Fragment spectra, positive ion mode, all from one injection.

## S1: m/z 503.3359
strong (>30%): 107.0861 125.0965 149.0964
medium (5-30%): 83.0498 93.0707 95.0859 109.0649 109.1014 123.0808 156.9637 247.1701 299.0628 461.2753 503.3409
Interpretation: Best ion formula, uncertain: C30H47O6+. A better scan would help confirm this. Retention time: 782 s.
Annotated peaks: m/z 83.0498 C5H7O+ | m/z 93.0707 C7H9+ | m/z 95.0859 C7H11+ | m/z 107.0861 C8H11+ | m/z 109.0649 C7H9O+ | m/z 109.1014 C8H13+ | m/z 123.0808 C8H11O+ | m/z 125.0965 C8H13O+ | m/z 149.0964 C10H13O+ | m/z 247.1701 C16H23O2+ | m/z 503.3409 precursor

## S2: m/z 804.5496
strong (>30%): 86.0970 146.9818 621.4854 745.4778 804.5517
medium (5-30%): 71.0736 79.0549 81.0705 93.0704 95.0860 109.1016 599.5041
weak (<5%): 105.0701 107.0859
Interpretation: Tentatively the lipid PC 36:4 (C44H80NO8P, [M+Na]+). Retention time: 787 s.
Annotated peaks: m/z 79.0549 C6H7+ | m/z 81.0705 C6H9+ | m/z 86.0970 C5H12N+ | m/z 93.0704 C7H9+ | m/z 95.0860 C7H11+ | m/z 105.0701 C8H9+ | m/z 107.0859 C8H11+ | m/z 109.1016 C8H13+ | m/z 146.9818 C2H5NaO4P+ | m/z 745.4778 C41H71NaO8P+ (loss of C3H9N) | m/z 804.5517 precursor

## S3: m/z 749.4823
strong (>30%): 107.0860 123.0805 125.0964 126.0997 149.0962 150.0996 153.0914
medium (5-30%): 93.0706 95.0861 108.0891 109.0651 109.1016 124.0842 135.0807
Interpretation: Ion formula C42H69O11+; adduct and structure open. A better scan would help confirm this. Retention time: 791 s.
Annotated peaks: m/z 93.0706 C7H9+ | m/z 95.0861 C7H11+ | m/z 107.0860 C8H11+ | m/z 109.0651 C7H9O+ | m/z 109.1016 C8H13+ | m/z 123.0805 C8H11O+ | m/z 125.0964 C8H13O+ | m/z 135.0807 C9H11O+ | m/z 149.0962 C10H13O+ | m/z 153.0914 C9H13O2+

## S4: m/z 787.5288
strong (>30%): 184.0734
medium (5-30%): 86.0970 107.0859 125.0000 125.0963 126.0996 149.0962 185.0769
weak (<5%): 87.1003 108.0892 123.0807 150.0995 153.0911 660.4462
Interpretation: Low-mass fragments fit 149.0962 C10H13O+, 125.0963 C8H13O+, 107.0859 C8H11+, 86.0970 C5H12N+. No confident formula. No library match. Retention time: 789 s.

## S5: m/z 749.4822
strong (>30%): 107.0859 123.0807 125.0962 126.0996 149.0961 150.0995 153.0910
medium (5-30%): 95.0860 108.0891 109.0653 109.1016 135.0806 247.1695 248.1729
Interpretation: Ion formula C42H69O11+; adduct and structure open. A better scan would help confirm this. Retention time: 805 s.
Annotated peaks: m/z 95.0860 C7H11+ | m/z 107.0859 C8H11+ | m/z 109.0653 C7H9O+ | m/z 109.1016 C8H13+ | m/z 123.0807 C8H11O+ | m/z 125.0962 C8H13O+ | m/z 135.0806 C9H11O+ | m/z 149.0961 C10H13O+ | m/z 153.0910 C9H13O2+ | m/z 247.1695 C16H23O2+

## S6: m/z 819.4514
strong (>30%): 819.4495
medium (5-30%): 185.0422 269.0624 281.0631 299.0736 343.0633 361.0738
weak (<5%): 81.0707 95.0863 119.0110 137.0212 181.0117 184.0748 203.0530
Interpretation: Low-mass fragments fit 95.0863 C7H11+. No confident formula. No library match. Retention time: 799 s.

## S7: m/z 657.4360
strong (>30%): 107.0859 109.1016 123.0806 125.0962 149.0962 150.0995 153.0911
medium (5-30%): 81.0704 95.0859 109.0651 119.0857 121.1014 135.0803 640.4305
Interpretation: [M+H]+ of C39H60O8; a weak lead is C=CC=CCCC1OC2CCC3(C)OC4C(O)CC5(C)OC(CCC=C(C)C(C)=CC=O)C(C)CC5OC4CC3OC2CCC1(C)O or something close to it. Retention time: 788 s.
Annotated peaks: m/z 81.0704 C6H9+ | m/z 95.0859 C7H11+ | m/z 107.0859 C8H11+ | m/z 109.0651 C7H9O+ | m/z 109.1016 C8H13+ | m/z 119.0857 C9H11+ | m/z 121.1014 C9H13+ | m/z 123.0806 C8H11O+ | m/z 125.0962 C8H13O+ | m/z 135.0803 C9H11O+ | m/z 149.0962 C10H13O+ | m/z 153.0911 C9H13O2+
Structure candidates for C39H60O8 [M+H]+, most likely first: C=CC=CCCC1OC2CCC3(C)OC4C(O)CC5(C)OC(CCC=C(C)C(C)=CC=O)C(C)CC5OC4CC3OC2CCC1(C)O, p=0.17 | C=CC=CCCC1CC(C)(O)CC2OC3CC4OC5CC(C)C(CCC=C(C)C(C)=CC=O)OC5(C)CC(O)C4OC3(C)CCC2O1, p=0.10 | none of these, p=0.73

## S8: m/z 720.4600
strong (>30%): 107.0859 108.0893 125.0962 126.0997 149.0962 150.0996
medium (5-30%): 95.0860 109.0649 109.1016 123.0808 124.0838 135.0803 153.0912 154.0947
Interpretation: Low-mass fragments fit 149.0962 C10H13O+, 135.0803 C9H11O+, 125.0962 C8H13O+, 123.0808 C8H11O+, 109.1016 C8H13+, 109.0649 C7H9O+, 107.0859 C8H11+, 95.0860 C7H11+. No confident formula. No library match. Retention time: 800 s.

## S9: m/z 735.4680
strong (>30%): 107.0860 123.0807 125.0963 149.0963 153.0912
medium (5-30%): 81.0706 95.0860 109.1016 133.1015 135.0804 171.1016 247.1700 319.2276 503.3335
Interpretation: C41H67O11+; most likely C41H66O11 as [M+H]+. No structure assigned. Retention time: 804 s.
Annotated peaks: m/z 81.0706 C6H9+ | m/z 95.0860 C7H11+ | m/z 107.0860 C8H11+ | m/z 109.1016 C8H13+ | m/z 123.0807 C8H11O+ | m/z 125.0963 C8H13O+ | m/z 133.1015 C10H13+ | m/z 135.0804 C9H11O+ | m/z 149.0963 C10H13O+ | m/z 153.0912 C9H13O2+ | m/z 171.1016 C9H15O3+ | m/z 247.1700 C16H23O2+ | m/z 319.2276 C20H31O3+

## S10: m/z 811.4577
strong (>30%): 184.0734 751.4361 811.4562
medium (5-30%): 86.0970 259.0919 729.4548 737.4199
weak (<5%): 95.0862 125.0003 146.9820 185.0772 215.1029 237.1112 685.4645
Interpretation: Low-mass fragments fit 95.0862 C7H11+, 86.0970 C5H12N+. No confident formula. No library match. Retention time: 787 s.

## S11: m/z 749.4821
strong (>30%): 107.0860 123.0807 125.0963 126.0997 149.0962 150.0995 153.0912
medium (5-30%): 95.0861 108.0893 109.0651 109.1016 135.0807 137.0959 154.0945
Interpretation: Ion formula C42H69O11+; adduct and structure open. A better scan would help confirm this. Retention time: 794 s.
Annotated peaks: m/z 95.0861 C7H11+ | m/z 107.0860 C8H11+ | m/z 109.0651 C7H9O+ | m/z 109.1016 C8H13+ | m/z 123.0807 C8H11O+ | m/z 125.0963 C8H13O+ | m/z 135.0807 C9H11O+ | m/z 137.0959 C9H13O+ | m/z 149.0962 C10H13O+ | m/z 153.0912 C9H13O2+

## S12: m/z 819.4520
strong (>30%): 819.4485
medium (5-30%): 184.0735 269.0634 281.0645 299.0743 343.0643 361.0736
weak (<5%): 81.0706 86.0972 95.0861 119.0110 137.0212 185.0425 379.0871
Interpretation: Low-mass fragments fit 95.0861 C7H11+, 86.0972 C5H12N+, 81.0706 C6H9+. No confident formula. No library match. Retention time: 795 s.

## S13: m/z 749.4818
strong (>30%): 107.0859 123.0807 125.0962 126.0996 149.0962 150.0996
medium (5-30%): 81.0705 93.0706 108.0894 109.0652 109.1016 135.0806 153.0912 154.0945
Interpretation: Best ion formula, uncertain: C42H69O11+. A better scan would help confirm this. Retention time: 799 s.
Annotated peaks: m/z 81.0705 C6H9+ | m/z 93.0706 C7H9+ | m/z 107.0859 C8H11+ | m/z 109.0652 C7H9O+ | m/z 109.1016 C8H13+ | m/z 123.0807 C8H11O+ | m/z 125.0962 C8H13O+ | m/z 135.0806 C9H11O+ | m/z 149.0962 C10H13O+ | m/z 153.0912 C9H13O2+

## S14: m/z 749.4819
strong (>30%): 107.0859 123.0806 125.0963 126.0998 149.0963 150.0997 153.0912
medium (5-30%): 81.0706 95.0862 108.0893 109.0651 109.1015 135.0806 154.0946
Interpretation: Best ion formula, uncertain: C42H69O11+. A better scan would help confirm this. Retention time: 803 s.
Annotated peaks: m/z 81.0706 C6H9+ | m/z 95.0862 C7H11+ | m/z 107.0859 C8H11+ | m/z 109.0651 C7H9O+ | m/z 109.1015 C8H13+ | m/z 123.0806 C8H11O+ | m/z 125.0963 C8H13O+ | m/z 135.0806 C9H11O+ | m/z 149.0963 C10H13O+ | m/z 153.0912 C9H13O2+

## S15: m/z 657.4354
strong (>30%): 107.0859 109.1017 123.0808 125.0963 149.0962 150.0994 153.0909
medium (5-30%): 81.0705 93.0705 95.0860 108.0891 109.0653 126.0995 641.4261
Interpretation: [M+H]+ of C39H60O8; a weak lead is C=CC=CCCC1OC2CCC3(C)OC4C(O)CC5(C)OC(CCC=C(C)C(C)=CC=O)C(C)CC5OC4CC3OC2CCC1(C)O or something close to it. Retention time: 793 s.
Annotated peaks: m/z 81.0705 C6H9+ | m/z 93.0705 C7H9+ | m/z 95.0860 C7H11+ | m/z 107.0859 C8H11+ | m/z 109.0653 C7H9O+ | m/z 109.1017 C8H13+ | m/z 123.0808 C8H11O+ | m/z 125.0963 C8H13O+ | m/z 149.0962 C10H13O+ | m/z 153.0909 C9H13O2+
Structure candidates for C39H60O8 [M+H]+, most likely first: C=CC=CCCC1OC2CCC3(C)OC4C(O)CC5(C)OC(CCC=C(C)C(C)=CC=O)C(C)CC5OC4CC3OC2CCC1(C)O, p=0.16 | C=CC=CCCC1CC(C)(O)CC2OC3CC4OC5CC(C)C(CCC=C(C)C(C)=CC=O)OC5(C)CC(O)C4OC3(C)CCC2O1, p=0.10 | none of these, p=0.74

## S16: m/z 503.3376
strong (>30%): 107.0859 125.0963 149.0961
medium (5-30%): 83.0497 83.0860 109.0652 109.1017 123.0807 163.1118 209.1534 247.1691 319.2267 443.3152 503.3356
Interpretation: Best ion formula, uncertain: C30H47O6+. A better scan would help confirm this. Retention time: 797 s.
Annotated peaks: m/z 83.0497 C5H7O+ | m/z 83.0860 C6H11+ | m/z 107.0859 C8H11+ | m/z 109.0652 C7H9O+ | m/z 109.1017 C8H13+ | m/z 123.0807 C8H11O+ | m/z 125.0963 C8H13O+ | m/z 149.0961 C10H13O+ | m/z 163.1118 C11H15O+ | m/z 209.1534 C13H21O2+ | m/z 247.1691 C16H23O2+ | m/z 319.2267 C20H31O3+ (loss of C10H16O3) | m/z 443.3152 C28H43O4+ (loss of C2H4O2) | m/z 503.3356 precursor

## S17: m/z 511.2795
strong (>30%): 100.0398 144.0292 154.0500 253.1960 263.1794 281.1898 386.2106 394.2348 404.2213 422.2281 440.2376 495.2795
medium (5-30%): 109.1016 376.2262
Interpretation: C29H39N2O6+; most likely C29H38N2O6 as [M+H]+. No structure assigned. Retention time: 801 s.
Annotated peaks: m/z 100.0398 C4H6NO2+ | m/z 109.1016 C8H13+ | m/z 144.0292 C5H6NO4+ | m/z 154.0500 C7H8NO3+ | m/z 253.1960 C19H25+ | m/z 263.1794 C20H23+ | m/z 281.1898 C20H25O+ | m/z 376.2262 C22H32O5+• | m/z 386.2106 C23H30O5+• | m/z 394.2348 C22H34O6+• | m/z 404.2213 C23H32O6+•

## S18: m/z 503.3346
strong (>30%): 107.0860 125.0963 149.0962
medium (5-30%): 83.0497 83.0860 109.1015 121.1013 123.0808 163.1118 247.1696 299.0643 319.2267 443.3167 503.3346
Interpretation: Low-mass fragments fit 163.1118 C11H15O+, 149.0962 C10H13O+, 125.0963 C8H13O+, 123.0808 C8H11O+, 121.1013 C9H13+, 109.1015 C8H13+, 107.0860 C8H11+, 83.0860 C6H11+, 83.0497 C5H7O+. No confident formula. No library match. Retention time: 793 s.

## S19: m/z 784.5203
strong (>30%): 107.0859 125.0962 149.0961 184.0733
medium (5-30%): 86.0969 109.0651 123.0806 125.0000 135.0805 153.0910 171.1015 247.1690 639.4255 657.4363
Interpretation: Low-mass fragments fit 149.0961 C10H13O+, 135.0805 C9H11O+, 125.0962 C8H13O+, 123.0806 C8H11O+, 109.0651 C7H9O+, 107.0859 C8H11+, 86.0969 C5H12N+. No confident formula. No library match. Retention time: 785 s.

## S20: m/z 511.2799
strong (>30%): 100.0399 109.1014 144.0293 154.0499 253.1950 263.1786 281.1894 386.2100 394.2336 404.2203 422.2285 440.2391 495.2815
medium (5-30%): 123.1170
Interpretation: C29H39N2O6+; most likely C29H38N2O6 as [M+H]+. No structure assigned. Retention time: 802 s.
Annotated peaks: m/z 100.0399 C4H6NO2+ | m/z 109.1014 C8H13+ | m/z 123.1170 C9H15+ | m/z 144.0293 C5H6NO4+ | m/z 154.0499 C7H8NO3+ | m/z 253.1950 C19H25+ | m/z 386.2100 C23H30O5+• | m/z 404.2203 C23H32O6+•

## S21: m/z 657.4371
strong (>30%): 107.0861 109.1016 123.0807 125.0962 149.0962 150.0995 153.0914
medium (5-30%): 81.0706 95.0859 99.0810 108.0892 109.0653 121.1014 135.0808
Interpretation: [M+H]+ of C39H60O8; a weak lead is C=CC=CCCC1OC2CCC3(C)OC4C(O)CC5(C)OC(CCC=C(C)C(C)=CC=O)C(C)CC5OC4CC3OC2CCC1(C)O or something close to it. Retention time: 784 s.
Annotated peaks: m/z 81.0706 C6H9+ | m/z 95.0859 C7H11+ | m/z 99.0810 C6H11O+ | m/z 107.0861 C8H11+ | m/z 109.0653 C7H9O+ | m/z 109.1016 C8H13+ | m/z 121.1014 C9H13+ | m/z 123.0807 C8H11O+ | m/z 125.0962 C8H13O+ | m/z 135.0808 C9H11O+ | m/z 149.0962 C10H13O+ | m/z 153.0914 C9H13O2+
Structure candidates for C39H60O8 [M+H]+, most likely first: C=CC=CCCC1OC2CCC3(C)OC4C(O)CC5(C)OC(CCC=C(C)C(C)=CC=O)C(C)CC5OC4CC3OC2CCC1(C)O, p=0.17 | C=CC=CCCC1CC(C)(O)CC2OC3CC4OC5CC(C)C(CCC=C(C)C(C)=CC=O)OC5(C)CC(O)C4OC3(C)CCC2O1, p=0.10 | none of these, p=0.73

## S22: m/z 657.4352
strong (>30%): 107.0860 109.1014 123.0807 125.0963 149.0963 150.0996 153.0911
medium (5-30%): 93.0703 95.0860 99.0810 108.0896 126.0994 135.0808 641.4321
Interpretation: [M+H]+ of C39H60O8; a weak lead is C=CC=CCCC1OC2CCC3(C)OC4C(O)CC5(C)OC(CCC=C(C)C(C)=CC=O)C(C)CC5OC4CC3OC2CCC1(C)O or something close to it. Retention time: 796 s.
Annotated peaks: m/z 93.0703 C7H9+ | m/z 95.0860 C7H11+ | m/z 99.0810 C6H11O+ | m/z 107.0860 C8H11+ | m/z 109.1014 C8H13+ | m/z 123.0807 C8H11O+ | m/z 125.0963 C8H13O+ | m/z 135.0808 C9H11O+ | m/z 149.0963 C10H13O+ | m/z 153.0911 C9H13O2+
Structure candidates for C39H60O8 [M+H]+, most likely first: C=CC=CCCC1OC2CCC3(C)OC4C(O)CC5(C)OC(CCC=C(C)C(C)=CC=O)C(C)CC5OC4CC3OC2CCC1(C)O, p=0.16 | C=CC=CCCC1CC(C)(O)CC2OC3CC4OC5CC(C)C(CCC=C(C)C(C)=CC=O)OC5(C)CC(O)C4OC3(C)CCC2O1, p=0.10 | none of these, p=0.74

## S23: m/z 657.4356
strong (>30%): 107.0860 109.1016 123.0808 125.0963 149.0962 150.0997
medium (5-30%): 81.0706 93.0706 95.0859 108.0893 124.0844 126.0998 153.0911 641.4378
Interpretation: [M+H]+ of C39H60O8; a weak lead is C=CC=CCCC1OC2CCC3(C)OC4C(O)CC5(C)OC(CCC=C(C)C(C)=CC=O)C(C)CC5OC4CC3OC2CCC1(C)O or something close to it. Retention time: 797 s.
Annotated peaks: m/z 81.0706 C6H9+ | m/z 93.0706 C7H9+ | m/z 95.0859 C7H11+ | m/z 107.0860 C8H11+ | m/z 109.1016 C8H13+ | m/z 123.0808 C8H11O+ | m/z 125.0963 C8H13O+ | m/z 149.0962 C10H13O+ | m/z 153.0911 C9H13O2+
Structure candidates for C39H60O8 [M+H]+, most likely first: C=CC=CCCC1OC2CCC3(C)OC4C(O)CC5(C)OC(CCC=C(C)C(C)=CC=O)C(C)CC5OC4CC3OC2CCC1(C)O, p=0.17 | C=CC=CCCC1CC(C)(O)CC2OC3CC4OC5CC(C)C(CCC=C(C)C(C)=CC=O)OC5(C)CC(O)C4OC3(C)CCC2O1, p=0.10 | none of these, p=0.73

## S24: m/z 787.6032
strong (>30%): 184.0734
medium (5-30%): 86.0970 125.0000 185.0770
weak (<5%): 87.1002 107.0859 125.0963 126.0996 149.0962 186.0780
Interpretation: Ion formula C44H85NO8P+; adduct and structure open. Class: Glycerophospholipids. What was isolated is the M+1 isotope of that ion. Retention time: 783 s.

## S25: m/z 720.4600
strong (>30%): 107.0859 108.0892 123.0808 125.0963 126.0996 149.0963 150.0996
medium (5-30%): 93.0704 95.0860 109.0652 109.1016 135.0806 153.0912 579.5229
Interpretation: Low-mass fragments fit 149.0963 C10H13O+, 135.0806 C9H11O+, 125.0963 C8H13O+, 123.0808 C8H11O+, 109.1016 C8H13+, 109.0652 C7H9O+, 107.0859 C8H11+, 95.0860 C7H11+, 93.0704 C7H9+. No confident formula. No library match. Retention time: 801 s.

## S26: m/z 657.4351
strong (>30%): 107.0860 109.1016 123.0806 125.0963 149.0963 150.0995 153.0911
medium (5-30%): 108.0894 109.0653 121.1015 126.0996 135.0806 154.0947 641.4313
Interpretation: [M+H]+ of C39H60O8; a weak lead is C=CC=CCCC1OC2CCC3(C)OC4C(O)CC5(C)OC(CCC=C(C)C(C)=CC=O)C(C)CC5OC4CC3OC2CCC1(C)O or something close to it. Retention time: 802 s.
Annotated peaks: m/z 107.0860 C8H11+ | m/z 109.0653 C7H9O+ | m/z 109.1016 C8H13+ | m/z 121.1015 C9H13+ | m/z 123.0806 C8H11O+ | m/z 125.0963 C8H13O+ | m/z 135.0806 C9H11O+ | m/z 149.0963 C10H13O+ | m/z 153.0911 C9H13O2+
Structure candidates for C39H60O8 [M+H]+, most likely first: C=CC=CCCC1OC2CCC3(C)OC4C(O)CC5(C)OC(CCC=C(C)C(C)=CC=O)C(C)CC5OC4CC3OC2CCC1(C)O, p=0.16 | C=CC=CCCC1CC(C)(O)CC2OC3CC4OC5CC(C)C(CCC=C(C)C(C)=CC=O)OC5(C)CC(O)C4OC3(C)CCC2O1, p=0.10 | none of these, p=0.74

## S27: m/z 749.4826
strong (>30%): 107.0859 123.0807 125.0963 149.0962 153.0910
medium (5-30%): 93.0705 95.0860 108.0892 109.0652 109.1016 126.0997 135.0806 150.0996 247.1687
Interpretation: Ion formula C42H69O11+; adduct and structure open. A better scan would help confirm this. Retention time: 786 s.
Annotated peaks: m/z 93.0705 C7H9+ | m/z 95.0860 C7H11+ | m/z 107.0859 C8H11+ | m/z 109.0652 C7H9O+ | m/z 109.1016 C8H13+ | m/z 123.0807 C8H11O+ | m/z 125.0963 C8H13O+ | m/z 135.0806 C9H11O+ | m/z 149.0962 C10H13O+ | m/z 153.0910 C9H13O2+

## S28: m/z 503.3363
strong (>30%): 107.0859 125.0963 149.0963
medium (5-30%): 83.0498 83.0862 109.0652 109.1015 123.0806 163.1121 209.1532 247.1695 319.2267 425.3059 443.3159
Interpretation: Ion formula C30H47O6+; adduct and structure open. A better scan would help confirm this. Retention time: 804 s.
Annotated peaks: m/z 83.0498 C5H7O+ | m/z 83.0862 C6H11+ | m/z 107.0859 C8H11+ | m/z 109.0652 C7H9O+ | m/z 109.1015 C8H13+ | m/z 123.0806 C8H11O+ | m/z 125.0963 C8H13O+ | m/z 149.0963 C10H13O+ | m/z 163.1121 C11H15O+ | m/z 209.1532 C13H21O2+ | m/z 247.1695 C16H23O2+ | m/z 319.2267 C20H31O3+ (loss of C10H16O3) | m/z 425.3059 C28H41O3+ (loss of C2H6O3) | m/z 443.3159 C28H43O4+ (loss of C2H4O2)

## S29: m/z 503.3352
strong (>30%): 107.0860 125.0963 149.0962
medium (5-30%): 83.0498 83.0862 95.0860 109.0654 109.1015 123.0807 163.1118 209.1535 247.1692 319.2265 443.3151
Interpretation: Best ion formula, uncertain: C30H47O6+. A better scan would help confirm this. Retention time: 799 s.
Annotated peaks: m/z 83.0498 C5H7O+ | m/z 83.0862 C6H11+ | m/z 95.0860 C7H11+ | m/z 107.0860 C8H11+ | m/z 109.0654 C7H9O+ | m/z 109.1015 C8H13+ | m/z 123.0807 C8H11O+ | m/z 125.0963 C8H13O+ | m/z 149.0962 C10H13O+ | m/z 163.1118 C11H15O+ | m/z 209.1535 C13H21O2+ | m/z 247.1692 C16H23O2+ | m/z 319.2265 C20H31O3+ (loss of C10H16O3) | m/z 443.3151 C28H43O4+ (loss of C2H4O2)

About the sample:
Organism: Streptomyces clavuligerus
Acquired on: Q Exactive
Sample: extract: methanol; genotype: nocE overexpression
Study: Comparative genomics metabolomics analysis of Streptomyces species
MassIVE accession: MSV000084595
